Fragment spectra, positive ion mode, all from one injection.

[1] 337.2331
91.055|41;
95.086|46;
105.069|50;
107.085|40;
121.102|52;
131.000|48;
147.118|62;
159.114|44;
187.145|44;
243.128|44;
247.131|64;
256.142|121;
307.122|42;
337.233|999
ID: Ion C18H34NaO4+, likely [M+Na]+ of C18H34O4; structure open. This ion alone may not settle the call. Estimated probability 0.74. Retention time: 361 s.
Peak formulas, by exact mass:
- 337.233 = C18H34NaO4+ (precursor)
- 147.118 = C11H15+
- 121.102 = C9H13+
- 95.086 = C7H11+
- 91.055 = C7H7+

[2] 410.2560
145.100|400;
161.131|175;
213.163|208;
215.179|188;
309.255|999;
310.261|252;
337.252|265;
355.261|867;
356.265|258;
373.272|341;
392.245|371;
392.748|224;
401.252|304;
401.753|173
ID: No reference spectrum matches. No confident formula. Losses from the precursor: H2O to 392.245. Retention time: 366 s.

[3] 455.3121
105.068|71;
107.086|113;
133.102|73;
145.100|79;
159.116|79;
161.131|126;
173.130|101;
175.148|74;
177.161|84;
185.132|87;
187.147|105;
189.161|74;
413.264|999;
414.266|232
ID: Best ion formula, uncertain: C29H43O4+. A better scan would help confirm this. Estimated probability 0.85. Retention time: 369 s.
Peak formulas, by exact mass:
- 413.264 = C26H37O4+ (C3H6 lost)
- 187.147 = C14H19+
- 185.132 = C14H17+
- 175.148 = C13H19+
- 173.130 = C13H17+
- 161.131 = C12H17+
- 159.116 = C12H15+
- 145.100 = C11H13+
- 133.102 = C10H13+
- 107.086 = C8H11+
- 105.068 = C8H9+

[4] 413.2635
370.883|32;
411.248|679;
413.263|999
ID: Best ion formula, uncertain: C24H38NaO4+. A better scan would help confirm this. Retention time: 371 s.

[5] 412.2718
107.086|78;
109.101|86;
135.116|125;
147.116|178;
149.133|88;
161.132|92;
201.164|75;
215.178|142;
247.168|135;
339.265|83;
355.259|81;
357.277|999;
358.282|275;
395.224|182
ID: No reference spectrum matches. No confident formula. Small ions: 149.133 C11H17+, 107.086 C8H11+. Retention time: 385 s.

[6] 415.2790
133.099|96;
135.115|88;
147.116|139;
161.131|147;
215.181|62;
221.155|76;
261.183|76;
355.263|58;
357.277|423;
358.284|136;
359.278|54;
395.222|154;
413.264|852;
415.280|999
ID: The ion is C24H40NaO4+. Likely class: Steroids and steroid derivatives. Estimated probability 1.00. Retention time: 387 s.
Peak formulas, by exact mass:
- 415.280 = C24H40NaO4+ (precursor)
- 221.155 = C14H21O2+
- 215.181 = C16H23+

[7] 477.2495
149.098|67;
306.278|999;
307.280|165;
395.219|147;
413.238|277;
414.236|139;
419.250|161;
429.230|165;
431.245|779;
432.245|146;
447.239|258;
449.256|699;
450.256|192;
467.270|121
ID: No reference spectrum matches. Candidate ion formulas, none certain: C25H38N2O5P+ 0.16. Losses from the precursor: CO to 449.256, CH2O to 447.239, CH2O2 to 431.245. Retention time: 393 s.

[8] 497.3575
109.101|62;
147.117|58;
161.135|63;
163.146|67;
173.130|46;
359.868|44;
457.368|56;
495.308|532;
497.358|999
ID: Best ion formula, uncertain: C32H49O4+. A better scan would help confirm this. Retention time: 406 s.

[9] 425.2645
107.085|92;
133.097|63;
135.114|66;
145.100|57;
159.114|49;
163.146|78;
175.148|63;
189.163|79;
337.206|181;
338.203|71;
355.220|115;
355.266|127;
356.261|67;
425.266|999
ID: Best ion formula, uncertain: C25H38NaO4+. A better scan would help confirm this. Estimated probability 0.76. Retention time: 428 s.
Peak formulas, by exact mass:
- 425.266 = C25H38NaO4+ (precursor)
- 355.266 = C24H35O2+ (CH3NaO2 lost)
- 355.220 = C21H32NaO3+ (C4H6O lost)
- 175.148 = C13H19+

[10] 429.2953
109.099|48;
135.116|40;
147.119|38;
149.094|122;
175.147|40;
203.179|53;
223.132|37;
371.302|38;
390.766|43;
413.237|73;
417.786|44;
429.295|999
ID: Best ion formula, uncertain: C25H42NaO4+. A better scan would help confirm this. Estimated probability 0.68. Retention time: 440 s.
Structure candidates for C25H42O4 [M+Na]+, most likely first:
- 0.04 Homochenodeoxycholic acid, CC(CCCC(=O)O)C1CCC2C3C(O)CC4CC(O)CCC4(C)C3CCC12C
- 0.04 Methyl Deoxycholate, COC(=O)CCC(C)C1CCC2C3CCC4CC(O)CCC4(C)C3CC(O)C12C
- 0.03 COC(=O)CCC(C)C1CCC2C3C(O)CC4CC(O)CCC4(C)C3CCC12C
- 0.03 COC(=O)CCC(C)C1CCC2C3CC(O)C4CC(O)CCC4(C)C3CCC12C
- 0.86 not listed

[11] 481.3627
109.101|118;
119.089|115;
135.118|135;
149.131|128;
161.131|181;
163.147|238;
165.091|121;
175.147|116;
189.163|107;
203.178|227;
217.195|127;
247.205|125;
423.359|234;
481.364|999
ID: Ion C30H50NaO3+, likely [M+Na]+ of C30H50O3; structure open. Estimated probability 0.84. Retention time: 460 s.
Peak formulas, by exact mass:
- 481.364 = C30H50NaO3+ (precursor)
- 165.091 = C10H13O2+
- 135.118 = C10H15+
- 109.101 = C8H13+

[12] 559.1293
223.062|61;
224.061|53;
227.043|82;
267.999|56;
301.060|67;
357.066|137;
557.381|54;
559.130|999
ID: Likely siloxane background ion. A better scan would help confirm this. Estimated probability 0.93. Retention time: 526 s.

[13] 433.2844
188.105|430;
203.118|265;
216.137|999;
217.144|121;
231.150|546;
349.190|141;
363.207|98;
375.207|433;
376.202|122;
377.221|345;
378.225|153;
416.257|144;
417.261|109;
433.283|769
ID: Likely CCOc1ccc2c(c1)C(C)=CC(C)(C)N2c1cc(OCC)cc2c1NC(C)(C)C=C2C (C28H36N2O2, [M+H]+). Likely class: Quinolines and derivatives. Estimated probability 0.70. Retention time: 545 s.
Structure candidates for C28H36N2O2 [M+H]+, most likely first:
- 0.70 CCOc1ccc2c(c1)C(C)=CC(C)(C)N2c1cc(OCC)cc2c1NC(C)(C)C=C2C
- 0.30 not listed
Peak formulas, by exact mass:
- 433.283 = C28H37N2O2+ (precursor)
- 416.257 = C28H34NO2+ (NH3 lost)
- 377.221 = C24H29N2O2+ (C4H8 lost)
- 375.207 = C24H27N2O2+ (C4H10 lost)
- 363.207 = C23H27N2O2+ (C5H10 lost)
- 349.190 = C22H25N2O2+ (C6H12 lost)
- 231.150 = C14H19N2O+
- 216.137 = C14H18NO+
- 203.118 = C12H15N2O+
- 188.105 = C12H14NO+

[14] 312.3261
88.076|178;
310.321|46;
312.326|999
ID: Ion C20H42NO+, likely [M+H]+ of C20H41NO; structure open. Estimated probability 0.77. Retention time: 551 s.
Structure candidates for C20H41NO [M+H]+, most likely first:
- 0.34 4-hexadecylmorpholine, CCCCCCCCCCCCCCCCN1CCOCC1
- 0.66 not listed
Peak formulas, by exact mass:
- 88.076 = C4H10NO+

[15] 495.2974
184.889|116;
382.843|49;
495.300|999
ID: Best ion formula, uncertain: C33H39N2O2+. A better scan would help confirm this. Retention time: 573 s.

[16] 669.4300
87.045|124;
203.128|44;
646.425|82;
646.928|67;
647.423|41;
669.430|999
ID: Best ion formula, uncertain: C40H61O8+. A better scan would help confirm this. Retention time: 574 s.

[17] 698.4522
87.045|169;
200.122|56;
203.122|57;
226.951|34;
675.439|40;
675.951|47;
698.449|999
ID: Likely siloxane background ion. A better scan would help confirm this. Estimated probability 0.92. Retention time: 579 s.

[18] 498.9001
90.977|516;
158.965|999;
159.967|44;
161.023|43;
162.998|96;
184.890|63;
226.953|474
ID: Likely salt cluster ion: C7H3O10F6Na6+. Estimated probability 0.96. Retention time: 684 s.

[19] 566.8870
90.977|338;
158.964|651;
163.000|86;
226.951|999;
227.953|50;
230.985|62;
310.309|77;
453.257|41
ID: Likely inorganic or metal-containing ion. Estimated probability 0.80. Retention time: 688 s.

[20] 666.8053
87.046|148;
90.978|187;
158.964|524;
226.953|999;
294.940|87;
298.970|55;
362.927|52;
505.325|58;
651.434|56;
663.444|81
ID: Likely inorganic or metal-containing ion. Estimated probability 0.80. Retention time: 690 s.

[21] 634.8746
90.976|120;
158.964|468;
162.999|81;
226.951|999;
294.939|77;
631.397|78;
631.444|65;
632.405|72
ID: Likely inorganic or metal-containing ion. Estimated probability 0.80. Retention time: 692 s.

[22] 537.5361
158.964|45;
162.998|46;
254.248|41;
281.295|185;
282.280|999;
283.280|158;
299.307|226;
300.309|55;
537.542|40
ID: Tentatively N-[2-(hexadecanoylamino)ethyl]hexadecanamide, CCCCCCCCCCCCCCCC(=O)NCCNC(=O)CCCCCCCCCCCCCCC or a related isomer (C34H68N2O2, [M+H]+). Likely class: Fatty Acyls. Estimated probability 0.68. Retention time: 702 s.
Structure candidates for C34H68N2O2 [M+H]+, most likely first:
- 0.68 N-[2-(hexadecanoylamino)ethyl]hexadecanamide, CCCCCCCCCCCCCCCC(=O)NCCNC(=O)CCCCCCCCCCCCCCC
- 0.32 not listed
Peak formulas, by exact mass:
- 299.307 = C18H39N2O+
- 282.280 = C18H36NO+
- 281.295 = C18H37N2+
- 254.248 = C16H32NO+

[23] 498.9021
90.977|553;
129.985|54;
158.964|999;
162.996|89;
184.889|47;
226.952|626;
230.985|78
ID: Likely salt cluster ion: C7H3O10F6Na6+. Estimated probability 0.96. Retention time: 717 s.

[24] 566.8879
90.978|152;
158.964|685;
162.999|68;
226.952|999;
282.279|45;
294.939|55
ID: Likely inorganic or metal-containing ion. Estimated probability 0.80. Retention time: 717 s.

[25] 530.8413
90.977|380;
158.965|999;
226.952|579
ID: Likely salt cluster ion: C5H9O12Cl2Na7K+. Estimated probability 0.85. Retention time: 725 s.

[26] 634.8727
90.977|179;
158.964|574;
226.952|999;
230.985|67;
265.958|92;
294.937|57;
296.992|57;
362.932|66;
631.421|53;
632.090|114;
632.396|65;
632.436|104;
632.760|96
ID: Likely inorganic or metal-containing ion. Estimated probability 0.80. Retention time: 727 s.

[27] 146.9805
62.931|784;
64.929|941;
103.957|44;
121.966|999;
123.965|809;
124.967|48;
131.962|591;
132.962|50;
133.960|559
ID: Likely inorganic or metal-containing ion. Estimated probability 0.80. Retention time: 735 s.

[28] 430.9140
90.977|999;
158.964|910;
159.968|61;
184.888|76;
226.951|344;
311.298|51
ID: Likely inorganic or metal-containing ion. Estimated probability 0.80. Retention time: 737 s.

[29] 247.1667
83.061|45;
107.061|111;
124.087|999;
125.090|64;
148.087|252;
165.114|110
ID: Best ion formula, uncertain: C12H19N6+. Estimated probability 0.74. Retention time: 738 s.
Peak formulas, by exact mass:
- 165.114 = C8H13N4+ (C4H6N2 lost)
- 148.087 = C8H10N3+ (C4H9N3 lost)
- 124.087 = C6H10N3+
- 107.061 = C6H7N2+
- 83.061 = C4H7N2+

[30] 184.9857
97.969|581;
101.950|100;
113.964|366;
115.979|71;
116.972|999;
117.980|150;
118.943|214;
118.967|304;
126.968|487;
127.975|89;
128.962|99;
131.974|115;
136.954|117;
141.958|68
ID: Likely inorganic or metal-containing ion. Estimated probability 0.80. Retention time: 740 s.

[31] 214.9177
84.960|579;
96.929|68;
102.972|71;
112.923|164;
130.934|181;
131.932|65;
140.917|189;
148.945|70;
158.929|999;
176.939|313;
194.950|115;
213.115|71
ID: Likely inorganic or metal-containing ion. Estimated probability 0.80. Retention time: 742 s.

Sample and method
Sample origin: Mus musculus
Acquired on: maXis
Preparation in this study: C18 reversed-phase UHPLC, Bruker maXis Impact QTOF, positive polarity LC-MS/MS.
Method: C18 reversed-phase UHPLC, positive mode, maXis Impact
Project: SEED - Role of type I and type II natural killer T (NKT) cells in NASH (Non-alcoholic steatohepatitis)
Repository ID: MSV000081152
